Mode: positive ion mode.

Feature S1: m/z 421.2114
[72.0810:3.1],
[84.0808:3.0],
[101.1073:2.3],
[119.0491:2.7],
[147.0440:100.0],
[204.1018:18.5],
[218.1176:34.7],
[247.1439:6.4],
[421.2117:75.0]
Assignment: Ion formula probably C25H29N2O4+. This ion alone may not settle the call. Observed at 186 s.
Peak formulas, by exact mass: 421.2117 = C25H29N2O4+ precursor | 247.1439 = C14H19N2O2+ | 218.1176 = C13H16NO2+ | 204.1018 = C12H14NO2+ | 147.0440 = C9H7O2+

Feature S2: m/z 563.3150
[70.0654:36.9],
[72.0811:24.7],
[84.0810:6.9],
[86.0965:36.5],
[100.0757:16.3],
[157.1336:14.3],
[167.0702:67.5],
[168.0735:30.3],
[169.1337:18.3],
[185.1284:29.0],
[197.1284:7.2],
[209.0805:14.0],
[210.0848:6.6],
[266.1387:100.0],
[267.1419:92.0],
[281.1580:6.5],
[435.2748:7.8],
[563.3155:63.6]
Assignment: Tentative formulas, best first: C30H47N2O6S+ (95% of fragment height). If C30H47N2O6S+: fragment formulas: 435.2748 C25H39O6+, 267.1419 C15H23O2S+, 266.1387 C14H20NO4+, 209.0805 C11H13O4+, 197.1284 C10H17N2O2+, 185.1284 C9H17N2O2+, 169.1337 C9H17N2O+, 167.0702 C9H11O3+, 157.1336 C8H17N2O+, 100.0757 C5H10NO+, 86.0965 C5H12N+, 84.0810 C5H10N+, 72.0811 C4H10N+, 70.0654 C4H8N+. Observed at 177 s.

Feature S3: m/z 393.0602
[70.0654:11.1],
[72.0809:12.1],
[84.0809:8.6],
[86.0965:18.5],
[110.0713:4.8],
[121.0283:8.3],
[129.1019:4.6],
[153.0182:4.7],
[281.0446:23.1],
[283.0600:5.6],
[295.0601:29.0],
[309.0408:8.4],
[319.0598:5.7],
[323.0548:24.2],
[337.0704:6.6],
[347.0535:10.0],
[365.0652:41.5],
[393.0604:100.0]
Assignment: Tentative formulas, best first: C13H17N2O10S+ (92% of fragment height). If right, neutral C13H16N2O10S, [M+H]+. If C13H17N2O10S+: peaks explained: 365.0652 C12H17N2O9S+, 347.0535 C12H15N2O8S+, 337.0704 C11H17N2O8S+, 323.0548 C10H15N2O8S+, 319.0598 C11H15N2O7S+, 295.0601 C9H15N2O7S+, 281.0446 C8H13N2O7S+, 153.0182 C7H5O4+, 129.1019 C6H13N2O+, 121.0283 C7H5O2+, 86.0965 C5H12N+, 84.0809 C5H10N+, 72.0809 C4H10N+, 70.0654 C4H8N+. Neutral losses: CO to 365.0652, CH2O2 to 347.0535, C2H2O3 to 319.0598. Observed at 189 s.

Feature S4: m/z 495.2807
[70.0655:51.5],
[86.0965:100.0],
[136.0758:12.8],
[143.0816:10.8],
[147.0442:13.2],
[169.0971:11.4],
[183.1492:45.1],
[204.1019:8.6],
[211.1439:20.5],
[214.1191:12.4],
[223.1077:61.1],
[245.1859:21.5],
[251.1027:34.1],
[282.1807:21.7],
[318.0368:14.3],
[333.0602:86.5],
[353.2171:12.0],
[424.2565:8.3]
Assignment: Low-mass fragments fit 169.0971 C8H13N2O2+, 143.0816 C6H11N2O2+, 136.0758 C8H10NO+, 86.0965 C5H12N+, 70.0655 C4H8N+. Possible markers: 86.0965 (leucine or isoleucine immonium), 70.0655 (proline immonium). Observed at 184 s.

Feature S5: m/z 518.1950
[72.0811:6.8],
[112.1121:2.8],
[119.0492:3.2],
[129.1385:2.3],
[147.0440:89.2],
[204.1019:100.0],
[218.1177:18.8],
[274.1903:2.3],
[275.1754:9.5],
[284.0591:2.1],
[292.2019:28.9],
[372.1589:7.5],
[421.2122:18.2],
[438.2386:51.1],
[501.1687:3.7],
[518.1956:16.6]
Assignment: C25H32N3O7S+; most likely C25H31N3O7S as [M+H]+. No structure assigned. Observed at 181 s.
Peak formulas, by exact mass: 518.1956 = C25H32N3O7S+ precursor | 438.2386 = C25H32N3O4+ (loss of SO3) | 421.2122 = C25H29N2O4+ (loss of H3NO3S) | 292.2019 = C16H26N3O2+ | 275.1754 = C16H23N2O2+ | 218.1177 = C13H16NO2+ | 204.1019 = C12H14NO2+ | 147.0440 = C9H7O2+ | 72.0811 = C4H10N+

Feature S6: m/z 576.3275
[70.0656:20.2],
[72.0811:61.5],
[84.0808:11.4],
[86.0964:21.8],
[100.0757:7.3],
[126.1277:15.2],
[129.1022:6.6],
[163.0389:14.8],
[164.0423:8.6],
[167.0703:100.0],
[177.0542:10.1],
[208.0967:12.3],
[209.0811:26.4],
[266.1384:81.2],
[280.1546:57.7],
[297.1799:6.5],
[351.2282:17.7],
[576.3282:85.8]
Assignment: Tentative formulas, best first: C30H46N3O8+ (95% of fragment height). Low-mass fragments fit 167.0703 C9H11O3+, 129.1022 C6H13N2O+, 126.1277 C8H16N+, 100.0757 C5H10NO+, 86.0964 C5H12N+, 84.0808 C5H10N+, 72.0811 C4H10N+, 70.0656 C4H8N+. Possible markers: 86.0964 (leucine or isoleucine immonium), 70.0656 (proline immonium). Observed at 180 s.

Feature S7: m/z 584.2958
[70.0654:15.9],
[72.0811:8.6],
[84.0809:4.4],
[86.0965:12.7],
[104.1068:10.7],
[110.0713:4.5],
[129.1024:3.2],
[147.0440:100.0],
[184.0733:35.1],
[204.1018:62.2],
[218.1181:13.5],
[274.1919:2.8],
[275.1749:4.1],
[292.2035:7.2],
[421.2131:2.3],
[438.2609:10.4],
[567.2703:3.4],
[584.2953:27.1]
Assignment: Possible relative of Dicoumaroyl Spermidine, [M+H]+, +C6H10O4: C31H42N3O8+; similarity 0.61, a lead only. Tentative formulas, best first: C31H42N3O8+ (100% of fragment height). Low-mass fragments fit 104.1068 C5H14NO+, 86.0965 C5H12N+, 72.0811 C4H10N+, 70.0654 C4H8N+. Possible markers: 70.0654 (proline immonium). Observed at 179 s.

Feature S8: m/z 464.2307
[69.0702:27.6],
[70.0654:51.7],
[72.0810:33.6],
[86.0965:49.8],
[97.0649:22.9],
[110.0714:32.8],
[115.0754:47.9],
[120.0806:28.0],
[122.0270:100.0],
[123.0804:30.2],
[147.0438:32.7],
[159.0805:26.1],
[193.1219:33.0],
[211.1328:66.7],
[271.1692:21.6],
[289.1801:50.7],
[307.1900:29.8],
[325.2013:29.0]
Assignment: C21H38NO8S+; most likely C21H37NO8S as [M+H]+. No structure assigned. Observed at 194 s.
Peak formulas, by exact mass: 325.2013 = C18H29O5+ | 307.1900 = C18H27O4+ | 289.1801 = C18H25O3+ | 271.1692 = C18H23O2+ | 211.1328 = C12H19O3+ | 193.1219 = C12H17O2+ | 159.0805 = C11H11O+ | 147.0438 = C9H7O2+ | 123.0804 = C8H11O+ | 122.0270 = C3H8NO2S+ | 120.0806 = C8H10N+ | 115.0754 = C6H11O2+ | 97.0649 = C6H9O+ | 86.0965 = C5H12N+ | 72.0810 = C4H10N+ | 70.0654 = C4H8N+ | 69.0702 = C5H9+

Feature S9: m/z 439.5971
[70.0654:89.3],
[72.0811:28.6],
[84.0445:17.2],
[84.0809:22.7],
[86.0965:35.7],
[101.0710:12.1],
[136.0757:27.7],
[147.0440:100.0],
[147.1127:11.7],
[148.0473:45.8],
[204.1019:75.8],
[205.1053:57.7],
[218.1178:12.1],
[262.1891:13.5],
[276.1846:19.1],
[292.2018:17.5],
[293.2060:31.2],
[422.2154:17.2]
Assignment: Low-mass fragments fit 147.1127 C6H15N2O2+, 136.0757 C8H10NO+, 101.0710 C4H9N2O+, 86.0965 C5H12N+, 84.0809 C5H10N+, 84.0445 C4H6NO+, 72.0811 C4H10N+, 70.0654 C4H8N+. Possible markers: 136.0757 (tyrosine immonium), 86.0965 (leucine or isoleucine immonium), 84.0809 (lysine or pipecolate immonium). Observed at 199 s.

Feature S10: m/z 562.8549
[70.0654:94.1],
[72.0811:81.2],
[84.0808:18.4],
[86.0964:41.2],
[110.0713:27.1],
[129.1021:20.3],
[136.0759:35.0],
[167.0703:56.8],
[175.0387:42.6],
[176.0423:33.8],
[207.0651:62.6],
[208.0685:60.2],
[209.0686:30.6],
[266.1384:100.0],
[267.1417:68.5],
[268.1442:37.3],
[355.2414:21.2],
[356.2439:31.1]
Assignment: Low-mass fragments fit 167.0703 C9H11O3+, 136.0759 C8H10NO+, 129.1021 C6H13N2O+, 110.0713 C5H8N3+, 86.0964 C5H12N+, 84.0808 C5H10N+, 72.0811 C4H10N+, 70.0654 C4H8N+. Possible markers: 136.0759 (tyrosine immonium), 110.0713 (histidine immonium), 86.0964 (leucine or isoleucine immonium). Observed at 180 s.

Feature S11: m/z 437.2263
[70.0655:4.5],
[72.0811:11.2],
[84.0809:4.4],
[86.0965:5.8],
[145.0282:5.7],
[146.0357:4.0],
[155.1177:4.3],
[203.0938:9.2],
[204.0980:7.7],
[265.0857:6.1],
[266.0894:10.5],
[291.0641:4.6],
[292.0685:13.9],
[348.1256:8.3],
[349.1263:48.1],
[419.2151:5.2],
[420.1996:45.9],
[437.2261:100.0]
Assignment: Tentative formulas, best first: C18H29N8O5+ (88% of fragment height). Neutral losses: NH3 to 420.1996, H2O to 419.2151. Low-mass fragments fit 155.1177 C8H15N2O+, 86.0965 C5H12N+, 84.0809 C5H10N+, 72.0811 C4H10N+, 70.0655 C4H8N+. Observed at 190 s.

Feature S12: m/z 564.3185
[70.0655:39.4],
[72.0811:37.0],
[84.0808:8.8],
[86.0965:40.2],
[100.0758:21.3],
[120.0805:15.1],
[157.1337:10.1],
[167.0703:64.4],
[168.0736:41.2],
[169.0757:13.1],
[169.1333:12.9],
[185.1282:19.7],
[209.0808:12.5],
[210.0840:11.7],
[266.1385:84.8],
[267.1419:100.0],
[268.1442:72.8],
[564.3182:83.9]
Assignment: Low-mass fragments fit 169.1333 C9H17N2O+, 167.0703 C9H11O3+, 157.1337 C8H17N2O+, 120.0805 C8H10N+, 100.0758 C5H10NO+, 86.0965 C5H12N+, 84.0808 C5H10N+, 72.0811 C4H10N+, 70.0655 C4H8N+. Possible markers: 120.0805 (phenylalanine immonium), 86.0965 (leucine or isoleucine immonium), 70.0655 (proline immonium). Observed at 178 s.

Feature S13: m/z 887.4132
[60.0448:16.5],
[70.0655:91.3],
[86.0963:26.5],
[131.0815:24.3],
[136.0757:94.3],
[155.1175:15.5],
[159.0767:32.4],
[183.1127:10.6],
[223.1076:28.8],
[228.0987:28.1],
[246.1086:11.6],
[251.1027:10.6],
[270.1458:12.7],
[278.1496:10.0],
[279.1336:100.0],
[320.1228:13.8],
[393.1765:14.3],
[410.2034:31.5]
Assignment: Low-mass fragments fit 159.0767 C6H11N2O3+, 155.1175 C8H15N2O+, 136.0757 C8H10NO+, 131.0815 C5H11N2O2+, 86.0963 C5H12N+, 70.0655 C4H8N+, 60.0448 C2H6NO+. Possible markers: 136.0757 (tyrosine immonium), 86.0963 (leucine or isoleucine immonium), 70.0655 (proline immonium). Observed at 187 s.

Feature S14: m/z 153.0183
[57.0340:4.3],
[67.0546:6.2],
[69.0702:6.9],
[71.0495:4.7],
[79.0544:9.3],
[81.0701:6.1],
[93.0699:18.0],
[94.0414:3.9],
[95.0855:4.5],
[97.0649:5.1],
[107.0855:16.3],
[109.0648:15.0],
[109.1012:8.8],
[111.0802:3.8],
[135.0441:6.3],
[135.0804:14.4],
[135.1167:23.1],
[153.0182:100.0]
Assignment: Ion formula probably C7H5O4+. Possibly formed in the source. Observed at 203 s.

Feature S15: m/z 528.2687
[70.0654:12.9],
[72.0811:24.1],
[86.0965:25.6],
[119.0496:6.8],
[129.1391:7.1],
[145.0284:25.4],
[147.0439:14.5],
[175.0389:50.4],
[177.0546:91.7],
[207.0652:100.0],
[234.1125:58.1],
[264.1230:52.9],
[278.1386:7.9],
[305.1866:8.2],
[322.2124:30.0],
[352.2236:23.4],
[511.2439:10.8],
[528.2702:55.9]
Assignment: C28H38N3O7+; most likely C28H37N3O7 as [M+H]+. No structure assigned. Observed at 191 s.
Peak formulas, by exact mass: 528.2702 = C28H38N3O7+ precursor | 511.2439 = C28H35N2O7+ (loss of NH3) | 352.2236 = C18H30N3O4+ | 322.2124 = C17H28N3O3+ | 305.1866 = C17H25N2O3+ | 278.1386 = C15H20NO4+ | 264.1230 = C14H18NO4+ | 234.1125 = C13H16NO3+ | 207.0652 = C11H11O4+ | 177.0546 = C10H9O3+ | 175.0389 = C10H7O3+ | 147.0439 = C9H7O2+ | 145.0284 = C9H5O2+ | 129.1391 = C7H17N2+ | 119.0496 = C8H7O+ | 86.0965 = C5H12N+ | 72.0811 = C4H10N+ | 70.0654 = C4H8N+
Possible structures for C28H37N3O7 [M+H]+ (probability): COc1cc(C=CC(=O)NCCCCNCCCNC(=O)C=Cc2cc(OC)c(O)c(OC)c2)ccc1O, p=4% | COc1cc(C=CC(=O)NCCCN(CCCCN)C(=O)C=Cc2cc(OC)c(O)c(OC)c2)ccc1O, p=4% | COc1cc(C=CC(=O)NCCCNCCCCNC(=O)C=Cc2cc(OC)c(O)c(OC)c2)ccc1O, p=3% | not listed, p=89%

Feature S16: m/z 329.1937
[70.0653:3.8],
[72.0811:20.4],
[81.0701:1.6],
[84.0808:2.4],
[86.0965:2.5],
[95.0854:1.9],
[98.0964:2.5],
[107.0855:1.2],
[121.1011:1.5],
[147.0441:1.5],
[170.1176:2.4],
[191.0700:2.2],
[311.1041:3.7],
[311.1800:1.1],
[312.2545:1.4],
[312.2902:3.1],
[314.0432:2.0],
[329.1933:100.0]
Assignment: Ion formula probably C13H25N6O4+. The call may need more than this one scan. Observed at 197 s.
Peak formulas, by exact mass: 329.1933 = C13H25N6O4+ precursor | 170.1176 = C9H16NO2+ | 147.0441 = C9H7O2+ | 107.0855 = C8H11+ | 98.0964 = C6H12N+ | 95.0854 = C7H11+ | 86.0965 = C5H12N+ | 84.0808 = C5H10N+ | 81.0701 = C6H9+ | 72.0811 = C4H10N+ | 70.0653 = C4H8N+
Possible structures for C13H24N6O4 [M+H]+ (probability): H-Gly-Pro-Arg-OH, NCC(=O)N1CCCC1C(=O)NC(CCCN=C(N)N)C(=O)O, p=35% | not listed, p=65%

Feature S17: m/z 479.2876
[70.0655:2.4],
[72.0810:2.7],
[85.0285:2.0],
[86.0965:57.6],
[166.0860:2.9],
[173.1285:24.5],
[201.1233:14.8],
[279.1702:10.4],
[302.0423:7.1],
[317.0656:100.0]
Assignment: Low-mass fragments fit 173.1285 C8H17N2O2+, 86.0965 C5H12N+. Possible markers: 86.0965 (leucine or isoleucine immonium). Observed at 205 s.

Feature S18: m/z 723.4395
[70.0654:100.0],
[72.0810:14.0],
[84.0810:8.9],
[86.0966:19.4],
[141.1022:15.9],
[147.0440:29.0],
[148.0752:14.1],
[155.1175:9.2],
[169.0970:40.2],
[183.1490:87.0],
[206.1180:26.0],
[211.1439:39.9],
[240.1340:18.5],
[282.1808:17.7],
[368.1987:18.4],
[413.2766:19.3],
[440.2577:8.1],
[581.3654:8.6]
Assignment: Low-mass fragments fit 169.0970 C8H13N2O2+, 155.1175 C8H15N2O+, 148.0752 C9H10NO+, 141.1022 C7H13N2O+, 86.0966 C5H12N+, 84.0810 C5H10N+, 72.0810 C4H10N+, 70.0654 C4H8N+. Possible markers: 86.0966 (leucine or isoleucine immonium), 70.0654 (proline immonium). Observed at 193 s.

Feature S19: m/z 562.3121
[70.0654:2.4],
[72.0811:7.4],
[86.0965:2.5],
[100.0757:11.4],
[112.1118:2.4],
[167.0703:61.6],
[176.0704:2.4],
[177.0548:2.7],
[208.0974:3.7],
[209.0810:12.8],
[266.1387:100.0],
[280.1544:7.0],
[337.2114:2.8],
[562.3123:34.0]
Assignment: Tentative formulas, best first: C29H44N3O8+ (100% of fragment height). If right, neutral C29H43N3O8, [M+H]+. If C29H44N3O8+: main product ions: 280.1544 C15H22NO4+, 266.1387 C14H20NO4+, 209.0810 C11H13O4+, 167.0703 C9H11O3+, 100.0757 C5H10NO+, 72.0811 C4H10N+. Observed at 177 s.

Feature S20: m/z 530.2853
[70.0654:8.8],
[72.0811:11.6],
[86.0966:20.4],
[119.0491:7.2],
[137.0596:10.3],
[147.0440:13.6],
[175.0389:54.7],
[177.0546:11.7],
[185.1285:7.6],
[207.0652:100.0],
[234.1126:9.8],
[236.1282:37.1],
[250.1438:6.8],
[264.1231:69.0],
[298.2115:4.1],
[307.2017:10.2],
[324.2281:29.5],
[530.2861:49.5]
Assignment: C28H40N3O7+; most likely C28H39N3O7 as [M+H]+. No structure assigned. Observed at 182 s.
Peak formulas, by exact mass: 530.2861 = C28H40N3O7+ precursor | 324.2281 = C17H30N3O3+ | 307.2017 = C17H27N2O3+ | 298.2115 = C15H28N3O3+ | 264.1231 = C14H18NO4+ | 250.1438 = C14H20NO3+ | 236.1282 = C13H18NO3+ | 234.1126 = C13H16NO3+ | 207.0652 = C11H11O4+ | 185.1285 = C9H17N2O2+ | 177.0546 = C10H9O3+ | 175.0389 = C10H7O3+ | 147.0440 = C9H7O2+ | 137.0596 = C8H9O2+ | 119.0491 = C8H7O+ | 86.0966 = C5H12N+ | 72.0811 = C4H10N+ | 70.0654 = C4H8N+
Possible structures for C28H39N3O7 [M+H]+ (probability): COc1cc(CCC(=O)NCCCCNCCCNC(=O)C=Cc2cc(OC)c(O)c(OC)c2)ccc1O (in silico), p=4% | COc1cc(CCC(=O)NCCCCN(CCCN)C(=O)C=Cc2cc(OC)c(O)c(OC)c2)ccc1O (in silico), p=4% | COc1cc(CCC(=O)NCCCNCCCCNC(=O)C=Cc2cc(OC)c(O)c(OC)c2)ccc1O (in silico), p=3% | not listed, p=89%

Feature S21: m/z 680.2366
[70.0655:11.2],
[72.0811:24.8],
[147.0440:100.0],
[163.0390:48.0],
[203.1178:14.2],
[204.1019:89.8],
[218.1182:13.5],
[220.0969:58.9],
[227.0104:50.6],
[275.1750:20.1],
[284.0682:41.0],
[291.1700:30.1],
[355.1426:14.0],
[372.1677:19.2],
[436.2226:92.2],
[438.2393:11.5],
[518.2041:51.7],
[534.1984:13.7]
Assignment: Low-mass fragments fit 72.0811 C4H10N+, 70.0655 C4H8N+. Observed at 203 s.

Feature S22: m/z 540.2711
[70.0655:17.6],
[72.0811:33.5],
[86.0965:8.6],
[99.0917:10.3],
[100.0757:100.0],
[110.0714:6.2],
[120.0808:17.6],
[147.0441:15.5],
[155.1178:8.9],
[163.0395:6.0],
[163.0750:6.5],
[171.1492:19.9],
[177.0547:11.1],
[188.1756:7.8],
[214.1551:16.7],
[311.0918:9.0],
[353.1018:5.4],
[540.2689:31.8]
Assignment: C29H38N3O7+; most likely C29H37N3O7 as [M+H]+. No structure assigned. Observed at 201 s.
Peak formulas, by exact mass: 540.2689 = C29H38N3O7+ precursor | 353.1018 = C20H17O6+ | 311.0918 = C18H15O5+ | 214.1551 = C10H20N3O2+ | 188.1756 = C9H22N3O+ | 177.0547 = C10H9O3+ | 171.1492 = C9H19N2O+ | 163.0750 = C10H11O2+ | 163.0395 = C9H7O3+ | 155.1178 = C8H15N2O+ | 147.0441 = C9H7O2+ | 120.0808 = C8H10N+ | 110.0714 = C5H8N3+ | 100.0757 = C5H10NO+ | 99.0917 = C5H11N2+ | 86.0965 = C5H12N+ | 72.0811 = C4H10N+ | 70.0655 = C4H8N+

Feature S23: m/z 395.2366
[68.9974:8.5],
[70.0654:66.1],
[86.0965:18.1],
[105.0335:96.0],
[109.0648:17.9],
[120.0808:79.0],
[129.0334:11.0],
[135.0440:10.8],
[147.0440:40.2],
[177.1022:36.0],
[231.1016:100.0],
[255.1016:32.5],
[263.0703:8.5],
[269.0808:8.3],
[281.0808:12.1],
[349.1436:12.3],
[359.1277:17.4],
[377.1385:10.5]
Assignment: Tentative formulas, best first: C21H35N2O3S+ (71% of fragment height). Low-mass fragments fit 120.0808 C8H10N+, 109.0648 C7H9O+, 86.0965 C5H12N+, 70.0654 C4H8N+. Possible markers: 120.0808 (phenylalanine immonium), 86.0965 (leucine or isoleucine immonium), 70.0654 (proline immonium). Observed at 200 s.

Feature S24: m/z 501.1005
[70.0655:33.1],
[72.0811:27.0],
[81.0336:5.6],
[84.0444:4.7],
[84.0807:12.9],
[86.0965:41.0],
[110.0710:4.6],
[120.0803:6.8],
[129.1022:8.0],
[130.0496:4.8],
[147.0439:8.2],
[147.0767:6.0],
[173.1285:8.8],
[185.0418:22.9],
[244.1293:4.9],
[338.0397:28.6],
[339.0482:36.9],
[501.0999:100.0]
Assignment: Tentative formulas, best first: C20H17N6O10+ (94% of fragment height). Neutral losses: C6H10O5 to 339.0482. Low-mass fragments fit 173.1285 C8H17N2O2+, 147.0767 C5H11N2O3+, 130.0496 C5H8NO3+, 129.1022 C6H13N2O+, 120.0803 C8H10N+, 110.0710 C5H8N3+, 86.0965 C5H12N+, 84.0807 C5H10N+, 84.0444 C4H6NO+, 81.0336 C5H5O+, 72.0811 C4H10N+, 70.0655 C4H8N+. Possible markers: 120.0803 (phenylalanine immonium), 86.0965 (leucine or isoleucine immonium), 84.0807 (lysine or pipecolate immonium). Observed at 199 s.

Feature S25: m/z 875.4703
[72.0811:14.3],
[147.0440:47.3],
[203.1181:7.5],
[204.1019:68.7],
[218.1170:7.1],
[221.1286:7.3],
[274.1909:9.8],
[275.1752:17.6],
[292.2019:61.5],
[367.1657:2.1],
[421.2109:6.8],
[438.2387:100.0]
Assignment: Ion formula probably C50H63N6O8+. Observed at 180 s.
Peak formulas, by exact mass: 438.2387 = C25H32N3O4+ | 292.2019 = C16H26N3O2+ | 275.1752 = C16H23N2O2+ | 274.1909 = C16H24N3O+ | 221.1286 = C12H17N2O2+ | 218.1170 = C13H16NO2+ | 204.1019 = C12H14NO2+ | 203.1181 = C12H15N2O+ | 147.0440 = C9H7O2+ | 72.0811 = C4H10N+

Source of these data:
Source given for the study: environmental samples
Instrument: Q Exactive
Preparation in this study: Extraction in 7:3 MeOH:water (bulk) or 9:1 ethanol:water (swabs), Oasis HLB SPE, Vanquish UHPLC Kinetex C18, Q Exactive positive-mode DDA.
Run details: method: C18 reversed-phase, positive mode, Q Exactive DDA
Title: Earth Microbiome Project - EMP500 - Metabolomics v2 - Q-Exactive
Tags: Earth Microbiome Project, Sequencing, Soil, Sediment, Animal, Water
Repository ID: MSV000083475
